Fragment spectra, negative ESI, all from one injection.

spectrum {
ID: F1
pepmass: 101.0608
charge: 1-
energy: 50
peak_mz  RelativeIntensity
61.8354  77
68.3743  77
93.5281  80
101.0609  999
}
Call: Ion formula C5H9O2-; adduct and structure open. This scan alone may not settle the call. Retention time: 34 s.

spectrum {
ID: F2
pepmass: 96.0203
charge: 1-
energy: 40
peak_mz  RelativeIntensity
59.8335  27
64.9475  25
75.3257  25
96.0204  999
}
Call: Tentative composition C3H2N3O-. This scan alone may not settle the call. Retention time: 37 s.

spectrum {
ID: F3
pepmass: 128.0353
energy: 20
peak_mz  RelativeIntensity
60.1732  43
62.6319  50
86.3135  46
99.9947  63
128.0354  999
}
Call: Tentative composition C5H6NO3-. This scan alone may not settle the call. Retention time: 40 s.

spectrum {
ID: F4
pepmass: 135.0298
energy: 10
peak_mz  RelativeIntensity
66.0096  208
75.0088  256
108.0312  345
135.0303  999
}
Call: Ion formula C4H7O5-; adduct and structure open. The spectrum may be mixed. Retention time: 41 s.

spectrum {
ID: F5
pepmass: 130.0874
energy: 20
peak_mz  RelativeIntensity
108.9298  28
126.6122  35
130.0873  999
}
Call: Tentative composition C6H12NO2-. May be an in-source fragment. Retention time: 45 s.

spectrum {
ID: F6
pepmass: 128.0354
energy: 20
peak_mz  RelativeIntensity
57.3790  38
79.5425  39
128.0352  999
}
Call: Tentative composition C5H6NO3-. This scan alone may not settle the call. Retention time: 45 s.

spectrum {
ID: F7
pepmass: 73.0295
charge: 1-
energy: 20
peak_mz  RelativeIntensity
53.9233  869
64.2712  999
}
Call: Tentative composition C3H5O2-. May be an in-source fragment. Some main peaks are unassigned, so the spectrum may be mixed. Retention time: 45 s.

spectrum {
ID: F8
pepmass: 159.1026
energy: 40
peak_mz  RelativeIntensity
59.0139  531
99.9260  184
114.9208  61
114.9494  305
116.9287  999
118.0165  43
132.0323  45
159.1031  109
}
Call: Likely formula C8H16O3 ([M-H]-, ion C8H15O3-). Some main peaks are unassigned, so the spectrum may be mixed. The spectrum may be mixed. Retention time: 46 s.

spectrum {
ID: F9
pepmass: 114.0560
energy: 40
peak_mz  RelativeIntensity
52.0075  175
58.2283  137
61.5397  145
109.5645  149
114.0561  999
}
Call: Ion formula C5H8NO2-; adduct and structure open. This scan alone may not settle the call. Retention time: 46 s.

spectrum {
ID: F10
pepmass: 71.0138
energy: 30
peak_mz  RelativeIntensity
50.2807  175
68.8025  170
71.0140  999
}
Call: Tentative composition C3H3O2-. This scan alone may not settle the call. Retention time: 46 s.

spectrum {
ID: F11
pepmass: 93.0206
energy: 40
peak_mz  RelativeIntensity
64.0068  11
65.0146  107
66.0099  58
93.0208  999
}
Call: Likely formula C3H2N4 ([M-H]-, ion C3HN4-). Retention time: 47 s.

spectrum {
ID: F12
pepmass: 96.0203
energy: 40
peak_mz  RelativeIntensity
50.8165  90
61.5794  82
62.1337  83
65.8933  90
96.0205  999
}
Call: Tentative composition C3H2N3O-. This scan alone may not settle the call. Retention time: 48 s.

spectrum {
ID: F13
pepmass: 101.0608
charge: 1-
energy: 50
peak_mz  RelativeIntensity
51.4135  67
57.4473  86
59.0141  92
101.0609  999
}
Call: Ion formula C5H9O2-; adduct and structure open. May be an in-source fragment. Retention time: 50 s.

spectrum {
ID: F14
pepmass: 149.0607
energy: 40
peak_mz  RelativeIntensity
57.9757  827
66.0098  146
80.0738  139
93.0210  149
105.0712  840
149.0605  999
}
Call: Likely formula C9H10O2 ([M-H]-, ion C9H9O2-). Retention time: 51 s.

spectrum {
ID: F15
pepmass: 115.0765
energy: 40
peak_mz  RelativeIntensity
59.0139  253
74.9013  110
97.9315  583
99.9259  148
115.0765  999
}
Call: Likely formula C6H12O2 ([M-H]-, ion C6H11O2-). The spectrum may be mixed. Retention time: 53 s.

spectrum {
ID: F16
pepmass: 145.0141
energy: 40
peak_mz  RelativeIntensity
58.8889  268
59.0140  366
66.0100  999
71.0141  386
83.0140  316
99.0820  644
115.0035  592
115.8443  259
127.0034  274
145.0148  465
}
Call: Ion formula C5H5O5-; adduct and structure open. The spectrum may be mixed. Retention time: 54 s.

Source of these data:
Mass spectrometer: Thermo Orbitrap Exploris 120
Run type: pooled QC
This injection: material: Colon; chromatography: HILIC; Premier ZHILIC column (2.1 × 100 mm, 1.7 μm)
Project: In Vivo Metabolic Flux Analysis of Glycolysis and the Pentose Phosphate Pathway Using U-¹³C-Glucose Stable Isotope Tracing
